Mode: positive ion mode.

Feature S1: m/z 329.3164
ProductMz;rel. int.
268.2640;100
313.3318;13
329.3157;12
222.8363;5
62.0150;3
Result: Ion formula probably C19H41N2O2+. Estimated probability 0.90. Observed at 276 s.
Candidates for C19H40N2O2 [M+H]+, with the chance of each: 33% N,N-dimethyl-3-(tetradecanoylamino)propan-1-amine oxide, CCCCCCCCCCCCCC(=O)NCCC[N+](C)(C)[O-]; 3% N-[2-(2-hydroxyethylamino)ethyl]pentadecanamide, CCCCCCCCCCCCCCC(=O)NCCNCCO; 64% none of these
Annotated peaks: 329.3157 C19H41N2O2+ precursor; 268.2640 C17H34NO+

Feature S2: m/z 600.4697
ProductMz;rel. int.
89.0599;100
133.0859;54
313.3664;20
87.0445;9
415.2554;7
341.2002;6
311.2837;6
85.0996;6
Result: [M+NH4]+ of C30H62O10; probably Polidocanol, CCCCCCCCCCCCOCCOCCOCCOCCOCCOCCOCCOCCOCCO or a near isomer. Class: Organooxygen compounds. Estimated probability 0.82. Observed at 337 s.
Candidates for C30H62O10 [M+NH4]+, with the chance of each: 82% Polidocanol, CCCCCCCCCCCCOCCOCCOCCOCCOCCOCCOCCOCCOCCO; 18% none of these
Annotated peaks: 415.2554 C18H39O10+; 133.0859 C6H13O3+; 89.0599 C4H9O2+; 87.0445 C4H7O2+

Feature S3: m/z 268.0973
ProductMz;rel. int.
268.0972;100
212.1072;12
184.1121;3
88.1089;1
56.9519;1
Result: Ion formula C16H14NO3+; adduct and structure open. Class: Coumarins and derivatives. Estimated probability 0.93. Observed at 244 s.
Candidates, with the chance of each: 30% Coumarin 343, O=C(O)c1cc2cc3c4c(c2oc1=O)CCCN4CCC3 as [M+H-H2O]+; 4% 1-(4-methoxyphenyl)-4-phenylazetidine-2,3-dione, COc1ccc(N2C(=O)C(=O)C2c2ccccc2)cc1 as [M+H]+; 66% none of these
Annotated peaks: 268.0972 C16H14NO3+ precursor; 212.1072 C14H14NO+; 184.1121 C13H14N+

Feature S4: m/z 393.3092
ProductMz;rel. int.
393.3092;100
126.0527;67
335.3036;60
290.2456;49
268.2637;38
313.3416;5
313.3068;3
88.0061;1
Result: [M+Na]+ of C21H42N2O3; probably Myristamidopropyl betaine, CCCCCCCCCCCCCC(=O)NCCC[N+](C)(C)CC(=O)[O-] or a near isomer. Class: Carboxylic acids and derivatives. Estimated probability 0.74. Observed at 274 s.
Candidates for C21H42N2O3 [M+Na]+, with the chance of each: 74% Myristamidopropyl betaine, CCCCCCCCCCCCCC(=O)NCCC[N+](C)(C)CC(=O)[O-]; 26% none of these
Annotated peaks: 393.3092 C21H42N2NaO3+ precursor; 335.3036 C19H40N2NaO+; 290.2456 C17H33NNaO+; 268.2637 C17H34NO+; 126.0527 C4H9NNaO2+

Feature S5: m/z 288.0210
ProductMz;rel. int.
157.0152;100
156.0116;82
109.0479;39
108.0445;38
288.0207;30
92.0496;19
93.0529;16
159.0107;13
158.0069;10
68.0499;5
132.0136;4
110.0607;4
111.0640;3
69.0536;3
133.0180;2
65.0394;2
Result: Tentatively Cc1onc(NS(=O)(=O)c2ccc(N)cc2)c1Cl (C10H10ClN3O3S, [M+H]+). Estimated probability 0.66. Observed at 149 s.
Candidates for C10H10ClN3O3S [M+H]+, with the chance of each: 66% Cc1onc(NS(=O)(=O)c2ccc(N)cc2)c1Cl; 34% none of these
Annotated peaks: 288.0207 C10H11ClN3O3S+ precursor; 159.0107 C6H7O3S+; 156.0116 C6H6NO2S+; 110.0607 C6H8NO+; 108.0445 C6H6NO+; 92.0496 C6H6N+; 68.0499 C4H6N+

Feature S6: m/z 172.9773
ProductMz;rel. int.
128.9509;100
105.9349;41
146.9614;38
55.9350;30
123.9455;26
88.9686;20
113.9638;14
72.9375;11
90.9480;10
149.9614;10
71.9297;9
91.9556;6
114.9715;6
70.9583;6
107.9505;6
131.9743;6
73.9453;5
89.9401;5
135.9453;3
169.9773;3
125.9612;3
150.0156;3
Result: Likely inorganic or metal-containing ion. Estimated probability 0.80. Observed at 19 s.

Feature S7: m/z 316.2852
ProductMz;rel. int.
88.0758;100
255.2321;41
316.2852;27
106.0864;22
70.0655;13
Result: [M+H]+ of C18H37NO3; probably N,N-bis(2-hydroxyethyl)tetradecanamide, CCCCCCCCCCCCCC(=O)N(CCO)CCO or a near isomer. Class: Fatty Acyls. Estimated probability 0.72. Observed at 282 s.
Candidates for C18H37NO3 [M+H]+, with the chance of each: 72% N,N-bis(2-hydroxyethyl)tetradecanamide, CCCCCCCCCCCCCC(=O)N(CCO)CCO; 28% none of these
Annotated peaks: 316.2852 C18H38NO3+ precursor; 255.2321 C16H31O2+; 106.0864 C4H12NO2+; 88.0758 C4H10NO+; 70.0655 C4H8N+

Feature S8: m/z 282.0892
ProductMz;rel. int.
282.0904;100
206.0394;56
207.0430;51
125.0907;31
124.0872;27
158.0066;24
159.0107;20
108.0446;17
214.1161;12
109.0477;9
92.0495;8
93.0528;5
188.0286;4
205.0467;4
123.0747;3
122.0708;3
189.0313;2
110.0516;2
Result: Low-mass fragments fit 122.0708 C6H8N3+, 108.0446 C6H6NO+, 92.0495 C6H6N+. Observed at 127 s.

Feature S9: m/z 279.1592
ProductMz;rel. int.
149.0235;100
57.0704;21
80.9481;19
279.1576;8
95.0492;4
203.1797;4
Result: Likely formula C16H22O4 ([M+H]+, ion C16H23O4+). Class: Benzene and substituted derivatives. Estimated probability 0.89. Observed at 327 s.
Candidates for C16H22O4 [M+H]+, with the chance of each: 46% O=C1CCC2(CC1)OOC1(O2)C2CC3CC(C2)CC1C3; 13% Dibutyl phthalate, CCCCOC(=O)c1ccccc1C(=O)OCCCC; 7% Diisobutyl phthalate, CC(C)COC(=O)c1ccccc1C(=O)OCC(C)C; 34% none of these
Annotated peaks: 279.1576 C16H23O4+ precursor; 149.0235 C8H5O3+; 57.0704 C4H9+

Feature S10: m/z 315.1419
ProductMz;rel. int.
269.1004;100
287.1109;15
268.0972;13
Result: Mass differences fit C2H4 to 287.1109, C2H6O to 269.1004. Ranked ion formulas (unconfirmed): C19H23O2S+ 0.30; C13H24NaO7+ 0.24. Observed at 266 s.

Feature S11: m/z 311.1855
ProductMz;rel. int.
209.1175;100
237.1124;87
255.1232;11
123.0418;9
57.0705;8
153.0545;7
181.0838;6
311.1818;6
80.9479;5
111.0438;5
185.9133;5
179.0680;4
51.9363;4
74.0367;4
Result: Likely formula C17H26O5 ([M+H]+, ion C17H27O5+). Estimated probability 0.81. Observed at 259 s.
Annotated peaks: 255.1232 C13H19O5+; 237.1124 C13H17O4+; 209.1175 C12H17O3+; 153.0545 C8H9O3+; 111.0438 C6H7O2+; 57.0705 C4H9+

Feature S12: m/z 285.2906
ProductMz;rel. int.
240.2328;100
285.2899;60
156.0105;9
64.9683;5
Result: Tentatively N-[3-(Dimethylamino)propyl]dodecanamide, CCCCCCCCCCCC(=O)NCCCN(C)C or a related isomer (C17H36N2O, [M+H]+). Estimated probability 0.53. Observed at 251 s.
Candidates for C17H36N2O [M+H]+, with the chance of each: 47% N-[3-(Dimethylamino)propyl]dodecanamide, CCCCCCCCCCCC(=O)NCCCN(C)C; 15% N-[2-(dimethylamino)ethyl]tridecanamide, CCCCCCCCCCCCC(=O)NCCN(C)C; 3% N-[2-(dimethylamino)ethyl]-N-methyldodecanamide, CCCCCCCCCCCC(=O)N(C)CCN(C)C; 35% none of these
Annotated peaks: 285.2899 C17H37N2O+ precursor; 240.2328 C15H30NO+

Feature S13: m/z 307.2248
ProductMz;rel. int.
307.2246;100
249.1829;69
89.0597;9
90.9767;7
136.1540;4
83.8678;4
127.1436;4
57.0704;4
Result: Ion formula probably C17H32NaO3+. A better scan would help confirm this. Estimated probability 0.73. Observed at 272 s.
Candidates for C17H32O3 [M+Na]+, with the chance of each: 17% 2-tetradecyloxirane-2-carboxylic acid, CCCCCCCCCCCCCCC1(C(=O)O)CO1; 83% none of these
Annotated peaks: 307.2246 C17H32NaO3+ precursor; 249.1829 C14H26NaO2+; 57.0704 C4H9+

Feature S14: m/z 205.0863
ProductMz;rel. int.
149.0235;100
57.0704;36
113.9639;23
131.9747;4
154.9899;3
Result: Likely Monobutyl phthalate, CCCCOC(=O)c1ccccc1C(=O)O (C12H14O4, [M+H-H2O]+). Class: Benzene and substituted derivatives. Estimated probability 0.72. Observed at 328 s.
Candidates for C12H14O4 [M+H-H2O]+, with the chance of each: 72% Monobutyl phthalate, CCCCOC(=O)c1ccccc1C(=O)O; 28% none of these
Annotated peaks: 149.0235 C8H5O3+; 57.0704 C4H9+

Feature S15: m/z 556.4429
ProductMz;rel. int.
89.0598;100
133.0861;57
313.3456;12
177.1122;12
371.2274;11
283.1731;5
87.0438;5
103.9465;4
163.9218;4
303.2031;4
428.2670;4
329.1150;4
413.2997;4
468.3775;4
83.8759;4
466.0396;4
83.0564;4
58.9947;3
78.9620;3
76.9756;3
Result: [M+NH4]+ of C28H58O9; probably Octaethylene glycol monododecyl ether, CCCCCCCCCCCCOCCOCCOCCOCCOCCOCCOCCOCCO or a near isomer. Class: Organooxygen compounds. Estimated probability 0.74. Observed at 338 s.
Candidates for C28H58O9 [M+NH4]+, with the chance of each: 74% Octaethylene glycol monododecyl ether, CCCCCCCCCCCCOCCOCCOCCOCCOCCOCCOCCOCCO; 26% none of these
Annotated peaks: 371.2274 C16H35O9+; 313.3456 C21H45O+; 177.1122 C8H17O4+; 133.0861 C6H13O3+; 89.0598 C4H9O2+; 87.0438 C4H7O2+

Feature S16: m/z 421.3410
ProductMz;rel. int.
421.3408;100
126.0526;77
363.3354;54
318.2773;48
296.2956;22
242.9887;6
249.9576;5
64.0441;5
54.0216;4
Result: [M+Na]+ of C23H46N2O3; probably pendecamaine, CCCCCCCCCCCCCCCC(=O)NCCC[N+](C)(C)CC(=O)[O-] or a near isomer. Estimated probability 0.78. Observed at 305 s.
Candidates for C23H46N2O3 [M+Na]+, with the chance of each: 78% pendecamaine, CCCCCCCCCCCCCCCC(=O)NCCC[N+](C)(C)CC(=O)[O-]; 22% none of these
Annotated peaks: 421.3408 C23H46N2NaO3+ precursor; 363.3354 C21H44N2NaO+; 318.2773 C19H37NNaO+; 296.2956 C19H38NO+; 126.0526 C4H9NNaO2+

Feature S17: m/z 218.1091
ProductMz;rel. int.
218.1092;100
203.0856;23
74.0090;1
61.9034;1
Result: Ion formula probably C12H13FN3+. Estimated probability 0.69. Observed at 217 s.
Annotated peaks: 218.1092 C12H13FN3+ precursor; 203.0856 C11H10FN3+•

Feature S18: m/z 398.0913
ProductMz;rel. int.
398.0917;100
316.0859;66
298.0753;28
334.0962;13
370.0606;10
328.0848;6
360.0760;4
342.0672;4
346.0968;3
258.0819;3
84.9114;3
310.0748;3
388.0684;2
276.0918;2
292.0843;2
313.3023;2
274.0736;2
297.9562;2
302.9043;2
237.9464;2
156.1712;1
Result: Mass differences fit C2H4 to 370.0606. Ranked ion formulas (unconfirmed): C20H17ClN3O4+ 0.27. Observed at 267 s.

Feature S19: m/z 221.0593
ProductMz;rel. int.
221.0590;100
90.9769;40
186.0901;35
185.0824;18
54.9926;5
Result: Likely formula C10H9ClN4 ([M+H]+, ion C10H10ClN4+). Estimated probability 0.86. Observed at 35 s.
Candidates for C10H9ClN4 [M+H]+, with the chance of each: 7% 4-N-(6-chloropyridazin-3-yl)benzene-1,4-diamine, Nc1ccc(Nc2ccc(Cl)nn2)cc1; 6% Nc1ccc(Nc2nccc(Cl)n2)cc1 (in silico); 6% 4-N-(5-chloropyrimidin-2-yl)benzene-1,4-diamine, Nc1ccc(Nc2ncc(Cl)cn2)cc1; 81% none of these
Annotated peaks: 221.0590 C10H10ClN4+ precursor; 186.0901 C10H10N4+•; 185.0824 C10H9N4+

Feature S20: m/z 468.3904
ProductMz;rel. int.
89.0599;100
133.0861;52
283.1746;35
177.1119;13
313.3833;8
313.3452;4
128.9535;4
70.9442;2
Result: Likely formula C24H50O7 ([M+NH4]+, ion C24H54NO7+). Class: Organooxygen compounds. Estimated probability 0.89. Observed at 339 s.
Candidates for C24H50O7 [M+NH4]+, with the chance of each: 15% Hexaethylene glycol monododecyl ether, CCCCCCCCCCCCOCCOCCOCCOCCOCCOCCO; 5% CCCCCCCCCCC(C)OCCOCCOCCOCCOCCOCCO (in silico); 4% CCCCCCCC(CCCC)OCCOCCOCCOCCOCCOCCO; 76% none of these
Annotated peaks: 313.3452 C21H45O+; 283.1746 C12H27O7+

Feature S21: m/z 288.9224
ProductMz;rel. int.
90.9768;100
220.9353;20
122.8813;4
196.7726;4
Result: Likely inorganic or metal-containing ion. Estimated probability 0.65. Observed at 226 s.

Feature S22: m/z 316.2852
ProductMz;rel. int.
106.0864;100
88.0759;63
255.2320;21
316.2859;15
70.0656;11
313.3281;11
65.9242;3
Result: [M+H]+ of C18H37NO3; probably N,N-bis(2-hydroxyethyl)tetradecanamide, CCCCCCCCCCCCCC(=O)N(CCO)CCO or a near isomer. Class: Fatty Acyls. Estimated probability 0.73. Observed at 312 s.
Candidates for C18H37NO3 [M+H]+, with the chance of each: 73% N,N-bis(2-hydroxyethyl)tetradecanamide, CCCCCCCCCCCCCC(=O)N(CCO)CCO; 27% none of these
Annotated peaks: 316.2859 C18H38NO3+ precursor; 255.2320 C16H31O2+; 106.0864 C4H12NO2+; 88.0759 C4H10NO+; 70.0656 C4H8N+

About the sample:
Instrument: Q Exactive
Run type: pooled QC
Study: 05122022 Osteoarthritis plasma
MassIVE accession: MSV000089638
